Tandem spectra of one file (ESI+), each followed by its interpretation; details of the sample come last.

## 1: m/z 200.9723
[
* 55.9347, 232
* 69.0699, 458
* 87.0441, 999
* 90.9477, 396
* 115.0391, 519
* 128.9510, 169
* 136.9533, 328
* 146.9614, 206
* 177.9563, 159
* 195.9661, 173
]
Likely iron adduct ion: FeC5H7NO4+. RT 261 s.

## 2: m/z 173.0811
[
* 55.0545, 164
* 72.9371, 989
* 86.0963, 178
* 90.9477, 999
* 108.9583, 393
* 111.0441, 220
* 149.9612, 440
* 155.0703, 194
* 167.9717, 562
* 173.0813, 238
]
Neutral losses: H2O to 155.0703. By mass alone: 155.0703 C8H11O3+, 111.0441 C6H7O2+, 55.0545 C4H7+. RT 262 s.

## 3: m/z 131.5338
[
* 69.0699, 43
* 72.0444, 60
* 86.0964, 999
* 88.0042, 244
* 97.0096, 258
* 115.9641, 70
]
No annotation. RT 262 s.

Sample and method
Source: Mus musculus
Acquired on: Q Exactive
Sample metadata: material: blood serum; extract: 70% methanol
Study: BAAT knockout mouse metabolome
Tags: Mouse, bile acid, BAAT
Accession: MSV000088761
